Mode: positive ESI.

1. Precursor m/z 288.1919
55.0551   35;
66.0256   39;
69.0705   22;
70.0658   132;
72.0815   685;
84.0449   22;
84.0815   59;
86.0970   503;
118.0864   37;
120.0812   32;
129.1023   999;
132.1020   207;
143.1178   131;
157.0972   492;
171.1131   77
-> Small ions: 171.1131 C8H15N2O2+, 157.0972 C7H13N2O2+, 143.1178 C7H15N2O+, 132.1020 C6H14NO2+, 129.1023 C6H13N2O+, 86.0970 C5H12N+. Commonly read as 86.0970 (leucine or isoleucine immonium), though other structures fit. Formula: undetermined. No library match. RT = 1.8 min

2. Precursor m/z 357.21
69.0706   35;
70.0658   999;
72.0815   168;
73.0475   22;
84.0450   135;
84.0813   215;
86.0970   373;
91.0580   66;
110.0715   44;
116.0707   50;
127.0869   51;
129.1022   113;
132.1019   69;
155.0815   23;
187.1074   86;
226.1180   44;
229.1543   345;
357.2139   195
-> Small ions: 132.1019 C6H14NO2+, 129.1022 C6H13N2O+, 127.0869 C6H11N2O+, 116.0707 C5H10NO2+, 86.0970 C5H12N+, 84.0813 C5H10N+, 84.0450 C4H6NO+. Commonly read as 86.0970 (leucine or isoleucine immonium), 84.0813 (lysine or pipecolate immonium), though other structures fit. Formula: undetermined. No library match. RT = 1.8 min

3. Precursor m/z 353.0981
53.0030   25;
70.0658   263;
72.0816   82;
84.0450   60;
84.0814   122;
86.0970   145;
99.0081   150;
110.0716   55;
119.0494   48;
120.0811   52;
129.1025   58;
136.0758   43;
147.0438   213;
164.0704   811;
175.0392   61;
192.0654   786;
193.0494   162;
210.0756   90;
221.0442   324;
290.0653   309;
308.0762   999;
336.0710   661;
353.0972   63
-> Small ions: 129.1025 C6H13N2O+, 120.0811 C8H10N+, 110.0716 C5H8N3+, 99.0081 C4H3O3+, 86.0970 C5H12N+, 84.0814 C5H10N+, 84.0450 C4H6NO+. Formula: undetermined. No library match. RT = 1.8 min

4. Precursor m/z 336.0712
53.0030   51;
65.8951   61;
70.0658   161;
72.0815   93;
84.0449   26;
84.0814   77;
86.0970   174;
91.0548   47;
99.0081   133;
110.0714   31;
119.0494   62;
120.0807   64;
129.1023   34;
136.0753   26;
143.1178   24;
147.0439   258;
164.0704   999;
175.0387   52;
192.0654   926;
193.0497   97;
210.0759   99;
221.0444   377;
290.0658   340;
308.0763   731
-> Small ions: 120.0807 C8H10N+, 99.0081 C4H3O3+, 86.0970 C5H12N+, 84.0814 C5H10N+. Commonly read as 86.0970 (leucine or isoleucine immonium), though other structures fit. Formula: undetermined. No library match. RT = 1.8 min

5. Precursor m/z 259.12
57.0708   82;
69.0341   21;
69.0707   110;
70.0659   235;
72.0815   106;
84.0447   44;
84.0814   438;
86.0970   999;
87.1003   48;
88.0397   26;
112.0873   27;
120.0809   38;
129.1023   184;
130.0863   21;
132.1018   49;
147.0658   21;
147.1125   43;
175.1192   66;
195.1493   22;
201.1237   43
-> Small ions: 129.1023 C6H13N2O+, 86.0970 C5H12N+, 84.0814 C5H10N+. Commonly read as 86.0970 (leucine or isoleucine immonium), 84.0814 (lysine or pipecolate immonium), though other structures fit. Formula: undetermined. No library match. RT = 1.7 min

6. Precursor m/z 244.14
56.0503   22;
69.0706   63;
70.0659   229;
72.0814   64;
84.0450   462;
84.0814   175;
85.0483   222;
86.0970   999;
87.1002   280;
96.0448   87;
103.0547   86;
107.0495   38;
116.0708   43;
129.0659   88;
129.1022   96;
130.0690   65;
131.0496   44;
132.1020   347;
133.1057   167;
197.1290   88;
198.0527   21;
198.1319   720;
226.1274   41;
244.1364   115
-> Small ions: 129.1022 C6H13N2O+, 129.0659 C5H9N2O2+. Formula: undetermined. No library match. RT = 1.8 min

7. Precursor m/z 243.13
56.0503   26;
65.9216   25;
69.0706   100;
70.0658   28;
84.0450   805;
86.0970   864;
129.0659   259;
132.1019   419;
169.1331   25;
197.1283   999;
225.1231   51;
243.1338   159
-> Small ions: 132.1019 C6H14NO2+. Formula: undetermined. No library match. RT = 1.8 min

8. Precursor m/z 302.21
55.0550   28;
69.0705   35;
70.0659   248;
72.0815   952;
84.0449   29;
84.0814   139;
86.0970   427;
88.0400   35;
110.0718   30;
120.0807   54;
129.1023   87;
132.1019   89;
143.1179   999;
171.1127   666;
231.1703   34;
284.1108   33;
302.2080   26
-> Small ions: 132.1019 C6H14NO2+, 120.0807 C8H10N+, 86.0970 C5H12N+, 84.0814 C5H10N+. Commonly read as 86.0970 (leucine or isoleucine immonium), though other structures fit. Formula: undetermined. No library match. RT = 1.8 min

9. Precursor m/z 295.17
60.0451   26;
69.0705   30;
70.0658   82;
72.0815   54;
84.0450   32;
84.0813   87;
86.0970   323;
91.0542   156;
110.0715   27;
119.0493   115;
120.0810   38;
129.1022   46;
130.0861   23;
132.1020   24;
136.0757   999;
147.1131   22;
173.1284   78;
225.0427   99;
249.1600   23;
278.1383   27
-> Small ions: 173.1284 C8H17N2O2+, 91.0542 C7H7+, 86.0970 C5H12N+, 84.0813 C5H10N+. Commonly read as 91.0542 (benzyl or tropylium), 86.0970 (leucine or isoleucine immonium), though other structures fit. Formula: undetermined. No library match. RT = 1.7 min

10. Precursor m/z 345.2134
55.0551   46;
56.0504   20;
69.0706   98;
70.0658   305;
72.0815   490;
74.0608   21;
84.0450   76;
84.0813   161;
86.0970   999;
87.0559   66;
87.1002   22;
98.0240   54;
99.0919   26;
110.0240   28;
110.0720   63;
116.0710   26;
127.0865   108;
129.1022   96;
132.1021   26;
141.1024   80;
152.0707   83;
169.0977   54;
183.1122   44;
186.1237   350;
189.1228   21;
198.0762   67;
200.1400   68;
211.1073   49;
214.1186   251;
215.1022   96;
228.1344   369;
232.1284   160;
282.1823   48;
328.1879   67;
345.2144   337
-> Small ions: 169.0977 C8H13N2O2+, 152.0707 C8H10NO2+, 141.1024 C7H13N2O+, 129.1022 C6H13N2O+, 127.0865 C6H11N2O+, 110.0720 C5H8N3+, 98.0240 C4H4NO2+, 87.0559 C3H7N2O+, 86.0970 C5H12N+, 84.0813 C5H10N+, 84.0450 C4H6NO+. Commonly read as 86.0970 (leucine or isoleucine immonium), 84.0813 (lysine or pipecolate immonium), though other structures fit. Formula: undetermined. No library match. RT = 1.8 min

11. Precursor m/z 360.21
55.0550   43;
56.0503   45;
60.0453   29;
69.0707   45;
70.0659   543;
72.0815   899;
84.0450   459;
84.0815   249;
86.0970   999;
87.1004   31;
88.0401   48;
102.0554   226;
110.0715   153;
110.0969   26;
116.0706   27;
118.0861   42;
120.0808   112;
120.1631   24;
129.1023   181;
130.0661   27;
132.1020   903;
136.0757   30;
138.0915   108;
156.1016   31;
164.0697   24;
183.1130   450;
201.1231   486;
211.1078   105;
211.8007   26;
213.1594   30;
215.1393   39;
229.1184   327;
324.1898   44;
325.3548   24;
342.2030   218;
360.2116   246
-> Small ions: 138.0915 C8H12NO+, 132.1020 C6H14NO2+, 129.1023 C6H13N2O+, 120.0808 C8H10N+, 110.0715 C5H8N3+, 102.0554 C4H8NO2+, 86.0970 C5H12N+, 84.0450 C4H6NO+. Commonly read as 110.0715 (histidine immonium), 86.0970 (leucine or isoleucine immonium), 84.0450 (glutamate or glutamine fragment), though other structures fit. Formula: undetermined. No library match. RT = 1.8 min

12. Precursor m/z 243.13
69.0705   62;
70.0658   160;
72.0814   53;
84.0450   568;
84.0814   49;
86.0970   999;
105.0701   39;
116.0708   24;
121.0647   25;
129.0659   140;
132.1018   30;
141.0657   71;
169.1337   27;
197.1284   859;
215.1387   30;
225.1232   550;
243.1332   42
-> Formula: undetermined. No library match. RT = 1.8 min

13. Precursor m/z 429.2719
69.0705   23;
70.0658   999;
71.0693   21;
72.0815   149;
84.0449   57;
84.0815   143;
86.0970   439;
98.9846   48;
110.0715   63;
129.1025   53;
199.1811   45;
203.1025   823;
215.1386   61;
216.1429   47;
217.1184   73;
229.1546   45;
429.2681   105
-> Small ions: 129.1025 C6H13N2O+, 110.0715 C5H8N3+, 86.0970 C5H12N+, 84.0449 C4H6NO+. Commonly read as 86.0970 (leucine or isoleucine immonium), though other structures fit. Formula: undetermined. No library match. RT = 1.8 min

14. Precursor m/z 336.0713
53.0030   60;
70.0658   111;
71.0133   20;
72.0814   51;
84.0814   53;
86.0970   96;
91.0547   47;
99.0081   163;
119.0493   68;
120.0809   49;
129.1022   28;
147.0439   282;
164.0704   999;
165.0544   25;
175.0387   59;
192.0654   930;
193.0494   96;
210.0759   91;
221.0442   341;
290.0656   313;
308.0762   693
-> Small ions: 99.0081 C4H3O3+, 86.0970 C5H12N+, 84.0814 C5H10N+. Formula: undetermined. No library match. RT = 1.8 min

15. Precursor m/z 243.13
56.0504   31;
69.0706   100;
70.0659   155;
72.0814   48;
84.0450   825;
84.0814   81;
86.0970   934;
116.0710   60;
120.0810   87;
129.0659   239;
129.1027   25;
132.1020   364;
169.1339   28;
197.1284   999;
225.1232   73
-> Small ions: 132.1020 C6H14NO2+, 116.0710 C5H10NO2+, 84.0814 C5H10N+. Formula: undetermined. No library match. RT = 1.8 min

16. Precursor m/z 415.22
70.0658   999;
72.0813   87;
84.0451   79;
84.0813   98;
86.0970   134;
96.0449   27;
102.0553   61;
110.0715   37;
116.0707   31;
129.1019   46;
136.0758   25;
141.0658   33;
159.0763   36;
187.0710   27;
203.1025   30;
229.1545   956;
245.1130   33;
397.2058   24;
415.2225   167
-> Small ions: 102.0553 C4H8NO2+, 86.0970 C5H12N+, 84.0813 C5H10N+, 72.0813 C4H10N+. Formula: undetermined. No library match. RT = 1.8 min

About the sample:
Acquired on: Q Exactive Plus
Preparation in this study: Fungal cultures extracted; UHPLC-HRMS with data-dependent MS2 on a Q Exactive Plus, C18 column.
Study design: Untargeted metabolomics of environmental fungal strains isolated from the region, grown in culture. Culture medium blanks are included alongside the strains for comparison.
Method: UHPLC-HRMS ddMS2 C18 Q Exactive Plus
Run type: medium control
Data set: environmental fungi dataset 01
Tags: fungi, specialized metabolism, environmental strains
